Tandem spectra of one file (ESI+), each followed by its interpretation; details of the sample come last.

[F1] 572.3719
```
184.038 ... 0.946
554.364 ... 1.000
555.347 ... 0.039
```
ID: The ion is C30H55NO7P+. A better scan would help confirm this. RT 7.4 min.

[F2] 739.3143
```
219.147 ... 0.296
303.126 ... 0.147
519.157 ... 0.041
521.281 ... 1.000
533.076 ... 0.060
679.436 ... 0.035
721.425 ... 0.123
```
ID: Ion formula probably C35H58KO10P2+. Another ion of the same compound would help confirm this. RT 8.5 min.

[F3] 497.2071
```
97.005 ... 0.177 [CH6O3P+]
167.047 ... 0.083 [C5H12O4P+]
189.032 ... 0.215 [C7H10O4P+]
197.058 ... 0.506 [C6H14O5P+]
241.063 ... 0.134 [C11H14O4P+]
245.095 ... 1.000 [C11H18O4P+]
301.157 ... 0.357 [C15H26O4P+]
401.210 ... 0.561 [C20H34O6P+ (loss of CH5O3P)]
419.220 ... 0.155
447.171 ... 0.121 [C20H33O7P2+ (loss of CH6O2)]
```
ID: Ion formula probably C21H39O9P2+. RT 3.7 min.

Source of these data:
Instrument: LTQ Velos ETD
Method: LC-MS/MS lipidomics, positive mode
Run type: pooled QC
Title: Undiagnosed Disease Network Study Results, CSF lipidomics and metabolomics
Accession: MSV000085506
